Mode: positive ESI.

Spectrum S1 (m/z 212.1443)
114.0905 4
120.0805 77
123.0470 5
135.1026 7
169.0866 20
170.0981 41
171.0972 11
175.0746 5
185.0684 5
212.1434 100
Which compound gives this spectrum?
Ion C15H18N+, likely [M+H]+ of C15H17N; structure open. Likely class: Benzene and substituted derivatives. A better scan would help confirm this. Confidence 0.88. Retention time: 530 s.
Possible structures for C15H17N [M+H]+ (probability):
- N-phenyl-4-propan-2-ylaniline, CC(C)c1ccc(Nc2ccccc2)cc1 0.44
- not listed 0.56
Assigned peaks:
- 212.1434 C15H18N+ precursor
- 120.0805 C8H10N+

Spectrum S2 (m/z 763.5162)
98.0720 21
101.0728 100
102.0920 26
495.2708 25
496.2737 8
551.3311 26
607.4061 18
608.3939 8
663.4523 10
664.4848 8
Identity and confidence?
By mass alone: 102.0920 C5H12NO+. No formula scored well. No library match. Retention time: 599 s.

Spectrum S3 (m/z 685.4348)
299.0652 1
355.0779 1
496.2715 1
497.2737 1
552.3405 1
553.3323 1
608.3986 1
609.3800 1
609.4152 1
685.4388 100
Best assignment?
Best ion formula, uncertain: C42H63NaO4P+. Another ion of the same compound would help confirm this. Retention time: 587 s.

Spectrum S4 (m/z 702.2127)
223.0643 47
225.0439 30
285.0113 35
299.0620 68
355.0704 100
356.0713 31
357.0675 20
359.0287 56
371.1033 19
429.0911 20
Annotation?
Reads as siloxane background ion. Confidence 0.95. Retention time: 633 s.

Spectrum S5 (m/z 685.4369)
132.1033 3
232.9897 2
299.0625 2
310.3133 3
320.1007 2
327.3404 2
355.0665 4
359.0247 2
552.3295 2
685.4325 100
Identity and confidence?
Best ion formula, uncertain: C42H63NaO4P+. Another ion of the same compound would help confirm this. Retention time: 626 s.

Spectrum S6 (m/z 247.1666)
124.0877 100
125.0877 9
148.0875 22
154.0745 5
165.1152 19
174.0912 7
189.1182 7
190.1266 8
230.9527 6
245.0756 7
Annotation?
Best ion formula, uncertain: C12H19N6+. Another ion of the same compound would help confirm this. Confidence 0.70. Retention time: 548 s.
Assigned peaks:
- 148.0875 C8H10N3+
- 124.0877 C6H10N3+

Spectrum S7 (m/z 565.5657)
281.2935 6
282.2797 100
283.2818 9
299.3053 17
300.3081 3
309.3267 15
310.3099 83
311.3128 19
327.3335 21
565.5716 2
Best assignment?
Likely N-[2-(hexadecanoylamino)ethyl]octadecanamide, CCCCCCCCCCCCCCCCCC(=O)NCCNC(=O)CCCCCCCCCCCCCCC or a close isomer (C36H72N2O2, [M+H]+). Likely class: Fatty Acyls. Confidence 0.73. Retention time: 555 s.
Possible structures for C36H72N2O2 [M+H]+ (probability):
- N-[2-(hexadecanoylamino)ethyl]octadecanamide, CCCCCCCCCCCCCCCCCC(=O)NCCNC(=O)CCCCCCCCCCCCCCC 0.73
- not listed 0.27
Assigned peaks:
- 565.5716 C36H73N2O2+ precursor
- 310.3099 C20H40NO+
- 309.3267 C20H41N2+
- 299.3053 C18H39N2O+
- 282.2797 C18H36NO+

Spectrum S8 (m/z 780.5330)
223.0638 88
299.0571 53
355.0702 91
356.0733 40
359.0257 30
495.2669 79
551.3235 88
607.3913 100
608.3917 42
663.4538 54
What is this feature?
Reads as siloxane background ion. Confidence 0.95. Retention time: 613 s.

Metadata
MS platform: maXis
Study design: Monocultures and cocultures of the skin bacteria Cutibacterium acnes and Staphylococcus aureus were grown anaerobically in BHI medium with XAD16 resin. The study asks how coculture changes the secreted metabolite profile compared with monocultures and medium controls.
Run details: run type: blank; method: C18 reversed phase, maXis Q-TOF, ESI positive
Dataset: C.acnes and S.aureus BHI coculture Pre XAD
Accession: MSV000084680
